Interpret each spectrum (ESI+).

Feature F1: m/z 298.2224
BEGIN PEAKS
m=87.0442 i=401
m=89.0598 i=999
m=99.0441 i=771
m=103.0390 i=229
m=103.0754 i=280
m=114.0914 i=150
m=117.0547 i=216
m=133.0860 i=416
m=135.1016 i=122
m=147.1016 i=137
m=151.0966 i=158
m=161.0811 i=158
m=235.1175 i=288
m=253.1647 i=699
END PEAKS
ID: Likely formula C13H28O6 ([M+NH4]+, ion C13H32NO6+). Retention time: 187 s.
Fragment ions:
- 87.0442 = C4H7O2+
- 89.0598 = C4H9O2+
- 99.0441 = C5H7O2+
- 103.0390 = C4H7O3+
- 103.0754 = C5H11O2+
- 117.0547 = C5H9O3+
- 133.0860 = C6H13O3+
- 135.1016 = C6H15O3+
- 147.1016 = C7H15O3+
- 151.0966 = C6H15O4+
- 161.0811 = C7H13O4+
- 253.1647 = C11H25O6+ (C2H7N lost)

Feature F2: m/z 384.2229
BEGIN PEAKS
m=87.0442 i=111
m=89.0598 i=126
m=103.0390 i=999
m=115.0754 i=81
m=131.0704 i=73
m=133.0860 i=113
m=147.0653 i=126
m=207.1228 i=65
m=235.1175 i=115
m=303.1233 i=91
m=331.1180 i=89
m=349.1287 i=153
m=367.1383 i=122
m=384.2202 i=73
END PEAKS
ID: Likely formula C16H30O9 ([M+NH4]+, ion C16H34NO9+). Retention time: 265 s.
Fragment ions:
- 87.0442 = C4H7O2+
- 89.0598 = C4H9O2+
- 103.0390 = C4H7O3+
- 115.0754 = C6H11O2+
- 131.0704 = C6H11O3+
- 133.0860 = C6H13O3+
- 147.0653 = C6H11O4+
- 207.1228 = C9H19O5+
- 235.1175 = C10H19O6+
- 384.2202 = C16H34NO9+ (precursor)

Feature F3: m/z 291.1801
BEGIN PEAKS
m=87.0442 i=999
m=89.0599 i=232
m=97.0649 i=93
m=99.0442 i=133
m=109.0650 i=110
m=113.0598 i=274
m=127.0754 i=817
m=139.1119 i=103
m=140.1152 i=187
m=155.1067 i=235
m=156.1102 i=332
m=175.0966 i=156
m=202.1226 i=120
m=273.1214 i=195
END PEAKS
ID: Ion formula probably C14H27O6+. Retention time: 277 s.
Fragment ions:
- 87.0442 = C4H7O2+
- 89.0599 = C4H9O2+
- 97.0649 = C6H9O+
- 99.0442 = C5H7O2+
- 109.0650 = C7H9O+
- 113.0598 = C6H9O2+
- 127.0754 = C7H11O2+
- 139.1119 = C9H15O+
- 155.1067 = C9H15O2+
- 175.0966 = C8H15O4+

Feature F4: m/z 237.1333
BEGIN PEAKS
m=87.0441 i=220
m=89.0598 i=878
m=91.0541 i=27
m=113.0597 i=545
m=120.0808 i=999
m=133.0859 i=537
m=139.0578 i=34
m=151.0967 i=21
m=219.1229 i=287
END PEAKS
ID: Precursor loses H2O to 219.1229. By mass alone: 133.0859 C6H13O3+, 120.0808 C8H10N+, 89.0598 C4H9O2+, 87.0441 C4H7O2+. Often a marker: 133.0859 (polyethylene glycol unit), 120.0808 (phenylalanine immonium), 89.0598 (polyethylene glycol unit); isomers are possible. Formula: undetermined. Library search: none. Retention time: 173 s.

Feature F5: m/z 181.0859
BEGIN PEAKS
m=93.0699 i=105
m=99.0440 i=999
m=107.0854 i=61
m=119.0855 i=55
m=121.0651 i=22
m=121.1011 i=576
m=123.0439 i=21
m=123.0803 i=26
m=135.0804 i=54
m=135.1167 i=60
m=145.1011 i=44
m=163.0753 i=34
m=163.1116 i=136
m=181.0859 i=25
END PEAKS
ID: Composition C10H13O3+; not identified further. This scan alone may not settle the call. Retention time: 320 s.
Fragment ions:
- 93.0699 = C7H9+ (C3H4O3 lost)
- 99.0440 = C5H7O2+ (C5H6O lost)
- 107.0854 = C8H11+ (C2H2O3 lost)
- 119.0855 = C9H11+ (CH2O3 lost)
- 135.0804 = C9H11O+ (CH2O2 lost)
- 181.0859 = C10H13O3+ (precursor)

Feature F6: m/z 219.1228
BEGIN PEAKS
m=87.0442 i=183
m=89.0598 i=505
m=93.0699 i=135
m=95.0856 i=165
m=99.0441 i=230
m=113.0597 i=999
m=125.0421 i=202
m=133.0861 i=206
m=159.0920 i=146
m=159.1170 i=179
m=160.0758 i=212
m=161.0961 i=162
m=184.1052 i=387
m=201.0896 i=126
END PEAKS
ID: Ion formula probably C10H19O5+. Retention time: 242 s.
Fragment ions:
- 87.0442 = C4H7O2+
- 89.0598 = C4H9O2+
- 93.0699 = C7H9+
- 95.0856 = C7H11+
- 99.0441 = C5H7O2+
- 113.0597 = C6H9O2+
- 133.0861 = C6H13O3+ (C4H6O2 lost)

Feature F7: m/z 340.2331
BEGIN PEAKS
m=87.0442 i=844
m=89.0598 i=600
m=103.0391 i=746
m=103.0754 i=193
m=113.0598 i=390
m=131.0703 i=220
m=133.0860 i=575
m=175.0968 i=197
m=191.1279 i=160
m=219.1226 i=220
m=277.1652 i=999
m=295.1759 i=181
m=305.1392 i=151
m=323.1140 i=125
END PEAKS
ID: Likely formula C15H30O7 ([M+NH4]+, ion C15H34NO7+). Retention time: 245 s.
Fragment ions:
- 87.0442 = C4H7O2+
- 89.0598 = C4H9O2+
- 103.0391 = C4H7O3+
- 103.0754 = C5H11O2+
- 113.0598 = C6H9O2+
- 131.0703 = C6H11O3+
- 133.0860 = C6H13O3+
- 175.0968 = C8H15O4+
- 191.1279 = C9H19O4+
- 277.1652 = C13H25O6+ (C2H9NO lost)
- 295.1759 = C13H27O7+ (C2H7N lost)

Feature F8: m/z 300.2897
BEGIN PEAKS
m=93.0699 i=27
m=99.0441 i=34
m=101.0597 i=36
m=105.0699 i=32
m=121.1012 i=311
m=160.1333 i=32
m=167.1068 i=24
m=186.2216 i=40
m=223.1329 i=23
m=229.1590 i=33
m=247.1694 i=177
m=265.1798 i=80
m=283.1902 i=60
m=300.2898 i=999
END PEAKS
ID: Ion formula probably C18H38NO2+. Retention time: 486 s.
Fragment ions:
- 93.0699 = C7H9+
- 99.0441 = C5H7O2+
- 101.0597 = C5H9O2+
- 105.0699 = C8H9+
- 121.1012 = C9H13+
- 160.1333 = C8H18NO2+
- 186.2216 = C12H28N+
- 300.2898 = C18H38NO2+ (precursor)

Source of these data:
Source given for the study: environmental samples
Mass spectrometer: Q Exactive
Study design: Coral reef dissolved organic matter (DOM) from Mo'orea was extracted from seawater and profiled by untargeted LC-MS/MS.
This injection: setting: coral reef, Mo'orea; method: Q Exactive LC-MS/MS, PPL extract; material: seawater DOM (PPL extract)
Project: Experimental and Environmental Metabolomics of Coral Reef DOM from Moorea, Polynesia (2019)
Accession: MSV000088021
